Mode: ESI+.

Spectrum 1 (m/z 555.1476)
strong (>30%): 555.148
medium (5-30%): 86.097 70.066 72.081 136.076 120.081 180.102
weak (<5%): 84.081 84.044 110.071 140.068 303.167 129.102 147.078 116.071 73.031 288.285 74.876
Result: Fragments with one fitting formula: 120.081 C8H10N+, 116.071 C5H10NO2+, 86.097 C5H12N+, 84.081 C5H10N+, 84.044 C4H6NO+, 72.081 C4H10N+, 70.066 C4H8N+. No confident formula. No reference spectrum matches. Observed at 159 s.

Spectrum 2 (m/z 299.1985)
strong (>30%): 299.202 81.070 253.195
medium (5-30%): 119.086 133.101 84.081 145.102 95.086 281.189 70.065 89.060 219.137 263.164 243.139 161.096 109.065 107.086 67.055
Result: Neutral losses: H2O to 281.189. Fragments with one fitting formula: 145.102 C11H13+, 133.101 C10H13+, 119.086 C9H11+, 107.086 C8H11+, 95.086 C7H11+, 89.060 C4H9O2+, 84.081 C5H10N+, 81.070 C6H9+, 70.065 C4H8N+, 67.055 C5H7+. No confident formula. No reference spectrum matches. Observed at 165 s.

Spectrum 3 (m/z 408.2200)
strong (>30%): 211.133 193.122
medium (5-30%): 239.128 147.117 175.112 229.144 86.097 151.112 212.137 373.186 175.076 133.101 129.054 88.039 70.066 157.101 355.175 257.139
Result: Tentative formulas, best first: C22H34NO4S+, score 0.60. The first would be C22H33NO4S as [M+H]+. Assuming C22H34NO4S+: peaks explained: 373.186 C22H29O3S+, 355.175 C22H27O2S+, 239.128 C13H19O4+, 229.144 C12H21O4+, 211.133 C12H19O3+, 193.122 C12H17O2+, 175.112 C12H15O+, 175.076 C11H11O2+, 157.101 C12H13+, 151.112 C10H15O+, 147.117 C11H15+, 133.101 C10H13+, 129.054 C6H9O3+, 88.039 C3H6NO2+, 86.097 C5H12N+, 70.066 C4H8N+. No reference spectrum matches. Observed at 170 s.

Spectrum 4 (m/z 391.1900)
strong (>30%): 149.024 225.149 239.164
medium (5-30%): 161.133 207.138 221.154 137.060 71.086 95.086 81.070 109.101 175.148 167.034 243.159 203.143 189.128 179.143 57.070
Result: Tentative formulas, best first: C25H27O4+, score 0.58. The first would be C25H26O4 as [M+H]+. Assuming C25H27O4+: fragments: 225.149 C13H21O3+, 221.154 C14H21O2+, 207.138 C13H19O2+, 203.143 C14H19O+, 189.128 C13H17O+, 179.143 C12H19O+, 175.148 C13H19+, 167.034 C8H7O4+, 161.133 C12H17+, 149.024 C8H5O3+, 137.060 C8H9O2+, 109.101 C8H13+, 95.086 C7H11+, 81.070 C6H9+, 71.086 C5H11+, 57.070 C4H9+. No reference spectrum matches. Observed at 176 s.

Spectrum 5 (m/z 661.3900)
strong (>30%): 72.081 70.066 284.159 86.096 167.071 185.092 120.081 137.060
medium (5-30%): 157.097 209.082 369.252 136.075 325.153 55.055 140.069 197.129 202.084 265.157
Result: C33H53N6O8+; most likely C33H52N6O8 as [M+H]+. No structure assigned. This scan alone may not settle the call. Estimated probability 0.76. Observed at 178 s.
Ranked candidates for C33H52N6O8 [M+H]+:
CC(C)CC(NC(=O)C(N)Cc1ccccc1)C(=O)NC(C(=O)NC(CO)C(=O)N1CCCC1C(=O)NC(C(=O)O)C(C)C)C(C)C (in silico) 10%
something else 90%
Peak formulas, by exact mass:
197.129 C10H17N2O2+
185.092 C8H13N2O3+
167.071 C9H11O3+
157.097 C7H13N2O2+
137.060 C8H9O2+
136.075 C8H10NO+
120.081 C8H10N+
86.096 C5H12N+
72.081 C4H10N+
70.066 C4H8N+
55.055 C4H7+

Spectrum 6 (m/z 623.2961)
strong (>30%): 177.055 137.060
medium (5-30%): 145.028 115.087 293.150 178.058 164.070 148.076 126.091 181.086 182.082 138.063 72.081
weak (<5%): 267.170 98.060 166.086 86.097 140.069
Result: Fragments with one fitting formula: 115.087 C5H11N2O+, 72.081 C4H10N+. No confident formula. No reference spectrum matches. Observed at 206 s.

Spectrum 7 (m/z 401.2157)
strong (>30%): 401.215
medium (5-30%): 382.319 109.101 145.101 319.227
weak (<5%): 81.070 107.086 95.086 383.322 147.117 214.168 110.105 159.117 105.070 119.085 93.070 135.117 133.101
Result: Fragments with one fitting formula: 159.117 C12H15+, 147.117 C11H15+, 145.101 C11H13+, 135.117 C10H15+, 133.101 C10H13+, 119.085 C9H11+, 109.101 C8H13+, 107.086 C8H11+, 105.070 C8H9+, 95.086 C7H11+, 93.070 C7H9+, 81.070 C6H9+. No confident formula. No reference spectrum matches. Observed at 231 s.

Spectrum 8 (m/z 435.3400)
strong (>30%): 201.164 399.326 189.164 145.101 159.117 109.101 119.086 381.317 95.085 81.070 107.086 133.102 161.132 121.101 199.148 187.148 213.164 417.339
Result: Fragments with one fitting formula: 161.132 C12H17+, 159.117 C12H15+, 145.101 C11H13+, 133.102 C10H13+, 121.101 C9H13+, 119.086 C9H11+, 109.101 C8H13+, 107.086 C8H11+, 95.085 C7H11+, 81.070 C6H9+. No confident formula. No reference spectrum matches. Observed at 232 s.

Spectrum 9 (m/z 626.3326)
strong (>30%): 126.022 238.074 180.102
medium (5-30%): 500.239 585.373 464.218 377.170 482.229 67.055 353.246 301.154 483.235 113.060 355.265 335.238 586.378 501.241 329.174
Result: Fragments with one fitting formula: 67.055 C5H7+. No confident formula. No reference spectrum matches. Observed at 232 s.

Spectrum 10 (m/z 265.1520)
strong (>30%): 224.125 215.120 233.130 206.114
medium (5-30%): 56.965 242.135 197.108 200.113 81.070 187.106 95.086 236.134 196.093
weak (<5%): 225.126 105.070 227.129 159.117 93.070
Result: Best ion formula, uncertain: C14H21N2O3+. This spectrum alone may not be enough to confirm it. Much of the strong signal is not assigned to this ion. Observed at 235 s.

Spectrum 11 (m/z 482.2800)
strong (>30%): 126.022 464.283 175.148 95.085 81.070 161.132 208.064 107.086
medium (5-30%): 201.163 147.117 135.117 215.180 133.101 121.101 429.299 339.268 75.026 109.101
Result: Fragments with one fitting formula: 161.132 C12H17+, 147.117 C11H15+, 135.117 C10H15+, 133.101 C10H13+, 121.101 C9H13+, 109.101 C8H13+, 107.086 C8H11+, 95.085 C7H11+, 81.070 C6H9+. No confident formula. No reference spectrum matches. Observed at 248 s.

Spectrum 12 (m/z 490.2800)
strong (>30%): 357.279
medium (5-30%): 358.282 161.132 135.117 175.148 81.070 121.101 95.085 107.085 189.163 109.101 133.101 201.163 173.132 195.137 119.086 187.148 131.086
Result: [M+NH4]+ of C24H40O7S; probably CC(CCC(=O)O)C1CCC2C3CCC4CC(OS(=O)(=O)O)CCC4(C)C3CC(O)C12C or a near isomer. Class: Steroids and steroid derivatives. Estimated probability 0.80. Observed at 262 s.
Ranked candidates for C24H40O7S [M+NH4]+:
CC(CCC(=O)O)C1CCC2C3CCC4CC(OS(=O)(=O)O)CCC4(C)C3CC(O)C12C 12%
Ursodeoxycholic acid 3-sulfate, CC(CCC(=O)O)C1CCC2C3C(O)CC4CC(OS(=O)(=O)O)CCC4(C)C3CCC12C 9%
deoxycholic acid 12-sulfate, CC(CCC(=O)O)C1CCC2C3CCC4CC(O)CCC4(C)C3CC(OS(=O)(=O)O)C12C 7%
Chenodeoxycholic acid sulfate, CC(CCC(=O)O)C1CCC2C3C(OS(=O)(=O)O)CC4CC(O)CCC4(C)C3CCC12C 5%
something else 67%
Peak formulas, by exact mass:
357.279 C21H41O2S+
201.163 C15H21+
195.137 C12H19O2+
189.163 C14H21+
187.148 C14H19+
175.148 C13H19+
173.132 C13H17+
161.132 C12H17+
135.117 C10H15+
133.101 C10H13+
131.086 C10H11+
121.101 C9H13+
119.086 C9H11+
109.101 C8H13+
107.085 C8H11+
95.085 C7H11+
81.070 C6H9+

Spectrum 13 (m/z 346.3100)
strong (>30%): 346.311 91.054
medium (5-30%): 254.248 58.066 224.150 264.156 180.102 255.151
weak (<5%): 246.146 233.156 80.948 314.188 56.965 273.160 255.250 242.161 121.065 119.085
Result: [M]+ of C23H40NO; probably CC(=O)CCCCCCCCCCCC[N+](C)(C)Cc1ccccc1 or a near isomer. Estimated probability 0.75. Observed at 270 s.
Ranked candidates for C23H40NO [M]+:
CC(=O)CCCCCCCCCCCC[N+](C)(C)Cc1ccccc1 75%
something else 25%
Peak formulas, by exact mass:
346.311 C23H40NO+ (precursor)
254.248 C16H32NO+ loss of C7H8
121.065 C8H9O+
119.085 C9H11+
91.054 C7H7+
58.066 C3H8N+

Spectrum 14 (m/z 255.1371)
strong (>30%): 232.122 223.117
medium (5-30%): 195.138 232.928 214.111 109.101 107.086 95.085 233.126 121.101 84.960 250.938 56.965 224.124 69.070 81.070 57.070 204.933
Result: Fragments with one fitting formula: 121.101 C9H13+, 109.101 C8H13+, 107.086 C8H11+, 95.085 C7H11+, 81.070 C6H9+, 69.070 C5H9+, 57.070 C4H9+. No confident formula. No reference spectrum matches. Observed at 289 s.

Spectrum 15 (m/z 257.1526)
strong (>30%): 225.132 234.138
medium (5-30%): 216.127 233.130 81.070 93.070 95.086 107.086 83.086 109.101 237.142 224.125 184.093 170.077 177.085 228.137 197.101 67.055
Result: Fragments with one fitting formula: 109.101 C8H13+, 107.086 C8H11+, 95.086 C7H11+, 93.070 C7H9+, 83.086 C6H11+, 81.070 C6H9+, 67.055 C5H7+. No confident formula. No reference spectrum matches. Observed at 297 s.

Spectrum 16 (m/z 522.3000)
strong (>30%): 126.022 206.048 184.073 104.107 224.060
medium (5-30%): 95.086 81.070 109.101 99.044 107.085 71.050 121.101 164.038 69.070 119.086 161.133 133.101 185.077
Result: Fragments with one fitting formula: 161.133 C12H17+, 121.101 C9H13+, 119.086 C9H11+, 109.101 C8H13+, 107.085 C8H11+, 104.107 C5H14NO+, 95.086 C7H11+, 81.070 C6H9+, 69.070 C5H9+. No confident formula. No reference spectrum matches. Observed at 303 s.

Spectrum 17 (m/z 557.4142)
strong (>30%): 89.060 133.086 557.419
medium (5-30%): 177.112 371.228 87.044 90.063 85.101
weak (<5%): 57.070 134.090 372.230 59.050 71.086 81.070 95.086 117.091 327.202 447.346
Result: Fragments with one fitting formula: 89.060 C4H9O2+, 87.044 C4H7O2+, 85.101 C6H13+. Tentative formulas, best first: C30H57N2O7+, score 0.12. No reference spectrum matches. Observed at 326 s.

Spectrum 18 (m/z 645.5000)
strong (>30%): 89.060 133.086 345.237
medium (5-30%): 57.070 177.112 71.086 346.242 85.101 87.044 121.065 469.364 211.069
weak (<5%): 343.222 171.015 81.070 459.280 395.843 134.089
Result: Best ion formula, uncertain: C32H70NO11+. What was isolated is the M+1 isotope of that ion. Estimated probability 0.70. Observed at 326 s.

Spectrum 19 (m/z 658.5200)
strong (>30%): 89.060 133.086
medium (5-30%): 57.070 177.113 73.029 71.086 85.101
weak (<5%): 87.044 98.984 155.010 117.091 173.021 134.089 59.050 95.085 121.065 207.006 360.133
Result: Fragments with one fitting formula: 89.060 C4H9O2+, 85.101 C6H13+, 73.029 C3H5O2+, 71.086 C5H11+, 57.070 C4H9+. No confident formula. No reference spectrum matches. Observed at 333 s.

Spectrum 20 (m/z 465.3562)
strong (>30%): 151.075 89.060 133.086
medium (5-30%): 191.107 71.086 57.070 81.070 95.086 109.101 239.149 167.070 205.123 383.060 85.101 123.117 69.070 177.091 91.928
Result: C28H49O5+; most likely C28H48O5 as [M+H]+. No structure assigned. Estimated probability 0.89. Observed at 335 s.
Ranked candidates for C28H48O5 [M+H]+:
Cc1c(O)cc2c(c1C)OC(C)(CCCC(C)CCCC(C)(O)CCC(O)C(C)(C)O)CC2 (in silico) 13%
Cc1cc(O)c(C)c(CCC(C)(O)CCCC(C)CCCC(C)CCCC(C)C(=O)O)c1O (in silico) 4%
something else 83%
Peak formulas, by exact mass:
205.123 C13H17O2+
191.107 C12H15O2+
177.091 C11H13O2+
167.070 C9H11O3+
151.075 C9H11O2+
123.117 C9H15+
109.101 C8H13+
95.086 C7H11+
85.101 C6H13+
81.070 C6H9+
71.086 C5H11+
69.070 C5H9+
57.070 C4H9+

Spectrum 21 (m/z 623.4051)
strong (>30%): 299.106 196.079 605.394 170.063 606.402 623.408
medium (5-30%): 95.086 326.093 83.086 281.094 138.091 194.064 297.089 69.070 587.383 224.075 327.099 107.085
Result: Neutral losses: H2O to 605.394, 2 H2O to 587.383. Fragments with one fitting formula: 107.085 C8H11+, 95.086 C7H11+, 83.086 C6H11+, 69.070 C5H9+. No confident formula. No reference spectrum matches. Observed at 345 s.

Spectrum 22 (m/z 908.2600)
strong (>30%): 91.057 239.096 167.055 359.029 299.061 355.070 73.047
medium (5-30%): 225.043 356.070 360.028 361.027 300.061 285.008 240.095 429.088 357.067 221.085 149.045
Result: Likely siloxane background ion. Estimated probability 0.95. Observed at 360 s.

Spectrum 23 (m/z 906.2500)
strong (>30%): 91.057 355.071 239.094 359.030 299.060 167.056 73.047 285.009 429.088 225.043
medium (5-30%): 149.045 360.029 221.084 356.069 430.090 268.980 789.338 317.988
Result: Likely siloxane background ion. Estimated probability 0.95. Observed at 370 s.

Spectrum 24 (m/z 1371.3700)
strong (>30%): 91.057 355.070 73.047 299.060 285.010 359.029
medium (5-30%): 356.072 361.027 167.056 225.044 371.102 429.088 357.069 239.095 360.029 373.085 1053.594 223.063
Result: Likely siloxane background ion. Estimated probability 0.95. Observed at 373 s.

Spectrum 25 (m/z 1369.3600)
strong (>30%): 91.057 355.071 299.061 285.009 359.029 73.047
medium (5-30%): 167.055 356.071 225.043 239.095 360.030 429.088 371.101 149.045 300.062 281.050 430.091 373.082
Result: Likely siloxane background ion. Estimated probability 0.95. Observed at 383 s.

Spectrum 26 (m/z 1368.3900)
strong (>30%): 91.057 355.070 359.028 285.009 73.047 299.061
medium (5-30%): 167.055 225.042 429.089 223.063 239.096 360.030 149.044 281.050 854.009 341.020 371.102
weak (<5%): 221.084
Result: Likely siloxane background ion. Estimated probability 0.95. Observed at 421 s.

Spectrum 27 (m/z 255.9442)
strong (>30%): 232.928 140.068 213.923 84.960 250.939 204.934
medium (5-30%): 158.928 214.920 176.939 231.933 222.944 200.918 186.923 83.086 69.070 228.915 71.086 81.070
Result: Likely inorganic or metal-containing ion. Estimated probability 0.80. Observed at 540 s.

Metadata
Organism: Mus musculus
MS platform: Q Exactive
Preparation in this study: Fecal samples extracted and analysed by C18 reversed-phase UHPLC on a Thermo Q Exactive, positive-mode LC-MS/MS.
Time: before sleep disruption
Strain: C57BL/6N
Method: C18 RP UHPLC, Q Exactive, positive mode
Latitude and longitude as deposited: 42.06 N, 87.67 W
Treatment: sleep disruption
Material: feces
Medium: high-fat diet
Project: ONR MouseStudy
Accession: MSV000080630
